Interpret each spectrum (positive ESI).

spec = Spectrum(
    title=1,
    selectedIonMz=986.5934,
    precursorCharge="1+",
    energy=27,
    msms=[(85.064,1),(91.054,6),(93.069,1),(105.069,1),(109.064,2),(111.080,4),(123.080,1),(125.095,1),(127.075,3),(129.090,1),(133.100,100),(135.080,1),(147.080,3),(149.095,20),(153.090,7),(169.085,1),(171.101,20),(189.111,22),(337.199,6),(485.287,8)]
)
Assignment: [2M+NH4]+ of C29H40O6, probably CCCc1ccc(C2OC(C(O)CO)C3OC(c4ccc(CCC)cc4)OC(CCC)C3O2)cc1. This ion alone may not settle the call. Retention time: 3.7 min.
Peak formulas, by exact mass: 91.054 C7H7+ benzyl/tropylium | 111.080 C7H11O+ | 133.100 C10H13+ | 149.095 C10H13O+ | 153.090 C9H13O2+ | 171.101 C9H15O3+ | 189.111 C9H17O4+ | 337.199 C19H29O5+ | 485.287 C29H41O6+

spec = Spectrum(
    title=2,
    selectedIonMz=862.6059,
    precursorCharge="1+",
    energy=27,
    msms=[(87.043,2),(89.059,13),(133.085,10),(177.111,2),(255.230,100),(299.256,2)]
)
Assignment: [M+NH4]+ of C42H84O16; probably CCCCCCCCCCCCCC(=O)OCCOCCOCCOCCOCCOCCOCCOCCOCCOCCOCCOCCOCCOCCO or a near isomer. Class: Fatty Acyls. Retention time: 3.7 min.
Possible structures for C42H84O16 [M+NH4]+ (probability): CCCCCCCCCCCCCC(=O)OCCOCCOCCOCCOCCOCCOCCOCCOCCOCCOCCOCCOCCOCCO: 0.77 | not listed: 0.23
Peak formulas, by exact mass: 89.059 C4H9O2+ | 133.085 C6H13O3+ | 255.230 C16H31O2+

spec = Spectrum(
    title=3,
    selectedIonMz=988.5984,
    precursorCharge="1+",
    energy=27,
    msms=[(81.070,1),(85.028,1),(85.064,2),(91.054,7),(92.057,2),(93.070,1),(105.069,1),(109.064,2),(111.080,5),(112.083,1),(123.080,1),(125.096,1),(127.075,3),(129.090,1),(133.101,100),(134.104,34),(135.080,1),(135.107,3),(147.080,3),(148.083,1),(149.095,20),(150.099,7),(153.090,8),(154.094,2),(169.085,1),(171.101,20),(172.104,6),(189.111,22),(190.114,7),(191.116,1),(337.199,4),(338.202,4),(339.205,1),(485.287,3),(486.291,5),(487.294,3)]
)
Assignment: Low-mass fragments fit 133.101 C10H13+, 91.054 C7H7+. Retention time: 3.8 min.

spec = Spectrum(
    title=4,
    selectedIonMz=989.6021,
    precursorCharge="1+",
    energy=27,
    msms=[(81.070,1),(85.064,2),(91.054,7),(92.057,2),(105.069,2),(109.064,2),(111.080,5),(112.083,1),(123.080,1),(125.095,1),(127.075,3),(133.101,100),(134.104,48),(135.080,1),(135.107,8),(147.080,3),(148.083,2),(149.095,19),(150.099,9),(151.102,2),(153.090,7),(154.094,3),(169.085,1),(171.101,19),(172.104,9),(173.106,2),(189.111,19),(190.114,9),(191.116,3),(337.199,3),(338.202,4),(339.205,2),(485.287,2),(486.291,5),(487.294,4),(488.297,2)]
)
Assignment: Low-mass fragments fit 133.101 C10H13+, 91.054 C7H7+. Retention time: 3.7 min.

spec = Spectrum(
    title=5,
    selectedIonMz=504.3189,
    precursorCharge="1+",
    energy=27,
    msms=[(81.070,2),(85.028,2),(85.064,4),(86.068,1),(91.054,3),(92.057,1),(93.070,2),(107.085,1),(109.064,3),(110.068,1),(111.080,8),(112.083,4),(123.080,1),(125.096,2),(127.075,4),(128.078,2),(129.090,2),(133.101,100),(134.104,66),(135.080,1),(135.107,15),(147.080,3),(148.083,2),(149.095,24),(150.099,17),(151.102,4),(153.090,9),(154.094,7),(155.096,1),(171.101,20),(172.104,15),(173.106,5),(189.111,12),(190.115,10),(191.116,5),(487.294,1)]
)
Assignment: [M+NH4]+ of C29H40O6; best candidate, uncertain: CCCc1ccc(C2OC(C(O)CO)C3OC(c4ccc(CCC)cc4)OC(CCC)C3O2)cc1. What was isolated is the M+2 isotope of that ion. Retention time: 3.8 min.

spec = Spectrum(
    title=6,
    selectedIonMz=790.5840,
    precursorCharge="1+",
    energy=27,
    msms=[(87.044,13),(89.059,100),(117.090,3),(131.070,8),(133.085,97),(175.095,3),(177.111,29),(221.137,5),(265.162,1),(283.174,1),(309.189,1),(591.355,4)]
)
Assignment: Ion C39H84NO14+, likely [M+NH4]+ of C39H80O14; structure open. Class: Organooxygen compounds. Retention time: 3.8 min.
Possible structures for C39H80O14 [M+NH4]+ (probability): CCCCCCCCCCCCCOCCOCCOCCOCCOCCOCCOCCOCCOCCOCCOCCOCCOCCO: 0.30 | CCCCCCCCCCCC(C)OCCOCCOCCOCCOCCOCCOCCOCCOCCOCCOCCOCCOCCO (in silico): 0.04 | CC(C)CCCCCCCCCCOCCOCCOCCOCCOCCOCCOCCOCCOCCOCCOCCOCCOCCO: 0.04 | not listed: 0.62
Peak formulas, by exact mass: 87.044 C4H7O2+ | 89.059 C4H9O2+ | 131.070 C6H11O3+ | 133.085 C6H13O3+ | 177.111 C8H17O4+ | 221.137 C10H21O5+ | 591.355 C26H55O14+ (loss of C13H29N)

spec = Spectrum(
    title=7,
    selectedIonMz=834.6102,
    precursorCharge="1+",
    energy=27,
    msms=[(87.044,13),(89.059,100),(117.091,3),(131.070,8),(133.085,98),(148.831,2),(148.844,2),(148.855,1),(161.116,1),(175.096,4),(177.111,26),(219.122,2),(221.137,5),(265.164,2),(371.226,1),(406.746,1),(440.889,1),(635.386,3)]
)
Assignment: [M+NH4]+ of C41H84O15; a weak lead is CCCCCCCCCCCCCOCCOCCOCCOCCOCCOCCOCCOCCOCCOCCOCCOCCOCCOCCO or something close to it. Retention time: 3.7 min.
Possible structures for C41H84O15 [M+NH4]+ (probability): CCCCCCCCCCCCCOCCOCCOCCOCCOCCOCCOCCOCCOCCOCCOCCOCCOCCOCCO: 0.67 | not listed: 0.33
Peak formulas, by exact mass: 87.044 C4H7O2+ | 89.059 C4H9O2+ | 131.070 C6H11O3+ | 133.085 C6H13O3+ | 177.111 C8H17O4+ | 221.137 C10H21O5+

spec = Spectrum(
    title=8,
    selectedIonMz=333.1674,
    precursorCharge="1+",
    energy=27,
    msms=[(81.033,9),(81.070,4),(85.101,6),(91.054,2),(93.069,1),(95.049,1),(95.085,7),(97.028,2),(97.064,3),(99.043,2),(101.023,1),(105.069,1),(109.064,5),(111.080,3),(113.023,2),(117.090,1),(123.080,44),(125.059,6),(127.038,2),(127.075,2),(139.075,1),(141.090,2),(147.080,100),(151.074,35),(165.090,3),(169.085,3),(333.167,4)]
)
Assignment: Best ion formula, uncertain: C19H25O5+. This ion alone may not settle the call. Retention time: 3.8 min.
Peak formulas, by exact mass: 81.033 C5H5O+ | 81.070 C6H9+ | 85.101 C6H13+ | 95.085 C7H11+ | 109.064 C7H9O+ | 123.080 C8H11O+ | 125.059 C7H9O2+ | 147.080 C10H11O+ (loss of C9H14O4) | 151.074 C9H11O2+ (loss of C10H14O3) | 333.167 C19H25O5+ precursor

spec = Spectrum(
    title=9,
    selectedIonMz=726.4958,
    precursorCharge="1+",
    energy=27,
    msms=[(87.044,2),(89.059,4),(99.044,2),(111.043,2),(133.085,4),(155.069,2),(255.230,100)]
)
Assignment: Candidate ion formulas, none certain: C43H68NO8+, score 0.14. Retention time: 3.8 min.

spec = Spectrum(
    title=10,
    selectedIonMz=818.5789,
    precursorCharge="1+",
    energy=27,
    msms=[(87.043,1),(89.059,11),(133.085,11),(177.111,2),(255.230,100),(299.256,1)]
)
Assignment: [M+NH4]+ of C40H80O15; probably CCCCCCCCCCCCCC(=O)OCCOCCOCCOCCOCCOCCOCCOCCOCCOCCOCCOCCOCCO or a near isomer. Class: Fatty Acyls. Retention time: 3.8 min.
Possible structures for C40H80O15 [M+NH4]+ (probability): CCCCCCCCCCCCCC(=O)OCCOCCOCCOCCOCCOCCOCCOCCOCCOCCOCCOCCOCCO: 0.77 | not listed: 0.23
Peak formulas, by exact mass: 89.059 C4H9O2+ | 133.085 C6H13O3+ | 255.230 C16H31O2+

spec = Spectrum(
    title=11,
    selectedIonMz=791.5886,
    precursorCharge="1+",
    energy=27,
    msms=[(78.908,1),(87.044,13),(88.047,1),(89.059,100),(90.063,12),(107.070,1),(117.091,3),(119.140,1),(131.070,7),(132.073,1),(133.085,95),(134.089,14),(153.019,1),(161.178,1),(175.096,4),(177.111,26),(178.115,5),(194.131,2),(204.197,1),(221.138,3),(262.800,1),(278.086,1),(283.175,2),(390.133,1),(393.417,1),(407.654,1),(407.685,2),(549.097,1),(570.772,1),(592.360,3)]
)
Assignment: Ion C39H84NO14+, likely [M+NH4]+ of C39H80O14; structure open. Class: Organooxygen compounds. What was isolated is the M+1 isotope of that ion. Retention time: 3.7 min.

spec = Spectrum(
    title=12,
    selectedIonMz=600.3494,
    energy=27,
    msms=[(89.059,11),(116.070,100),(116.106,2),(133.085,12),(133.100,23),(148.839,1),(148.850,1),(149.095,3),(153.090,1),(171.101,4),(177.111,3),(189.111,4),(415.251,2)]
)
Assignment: Candidate ion formulas, none certain: C27H55NO11P+, score 0.09. Low-mass fragments fit 133.100 C10H13+, 116.070 C5H10NO2+, 89.059 C4H9O2+. Retention time: 3.7 min.

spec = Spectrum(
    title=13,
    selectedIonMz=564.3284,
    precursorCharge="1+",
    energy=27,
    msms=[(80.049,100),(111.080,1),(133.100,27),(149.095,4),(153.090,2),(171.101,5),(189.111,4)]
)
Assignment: Best ion formula, uncertain: C25H52NNaO9P+. This ion alone may not settle the call. Retention time: 3.7 min.
Peak formulas, by exact mass: 80.049 C5H6N+ | 133.100 C10H13+ | 149.095 C10H13O+ | 171.101 C9H15O3+

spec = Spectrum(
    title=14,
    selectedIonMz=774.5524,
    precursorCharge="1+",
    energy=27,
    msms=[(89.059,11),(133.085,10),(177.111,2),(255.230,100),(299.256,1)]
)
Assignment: [M+NH4]+ of C38H76O14; probably CCCCCCCCCCCCCC(=O)OCCOCCOCCOCCOCCOCCOCCOCCOCCOCCOCCOCCO or a near isomer. Retention time: 3.8 min.
Possible structures for C38H76O14 [M+NH4]+ (probability): CCCCCCCCCCCCCC(=O)OCCOCCOCCOCCOCCOCCOCCOCCOCCOCCOCCOCCO: 0.71 | not listed: 0.29
Peak formulas, by exact mass: 89.059 C4H9O2+ | 133.085 C6H13O3+ | 255.230 C16H31O2+

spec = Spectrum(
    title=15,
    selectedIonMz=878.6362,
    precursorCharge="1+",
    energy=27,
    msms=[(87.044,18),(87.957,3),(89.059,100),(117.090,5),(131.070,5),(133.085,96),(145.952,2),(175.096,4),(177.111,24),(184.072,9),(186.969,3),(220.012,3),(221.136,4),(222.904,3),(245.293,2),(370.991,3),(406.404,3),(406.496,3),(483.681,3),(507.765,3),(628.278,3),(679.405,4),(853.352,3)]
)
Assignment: Best ion formula, uncertain: C43H92NO16+. Retention time: 3.7 min.
Possible structures for C43H88O16 [M+NH4]+ (probability): CCCCCCCCCCCCCOCCOCCOCCOCCOCCOCCOCCOCCOCCOCCOCCOCCOCCOCCOCCO: 0.34 | not listed: 0.66
Peak formulas, by exact mass: 87.044 C4H7O2+ | 89.059 C4H9O2+ | 117.090 C6H13O2+ | 131.070 C6H11O3+ | 133.085 C6H13O3+ | 175.096 C8H15O4+ | 177.111 C8H17O4+

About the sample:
Organism or sample type: Helicoverpa armigera
MS platform: Thermo Fusion Tribrid Orbitrap
Study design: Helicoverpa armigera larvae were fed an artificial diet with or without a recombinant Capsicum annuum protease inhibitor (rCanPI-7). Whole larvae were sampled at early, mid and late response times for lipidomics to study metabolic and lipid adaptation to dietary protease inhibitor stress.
Sample metadata: time: mid response (12-24 h); method: positive mode; treatment: artificial diet with rCanPI-7 protease inhibitor; medium: artificial diet; material: whole larvae
Study: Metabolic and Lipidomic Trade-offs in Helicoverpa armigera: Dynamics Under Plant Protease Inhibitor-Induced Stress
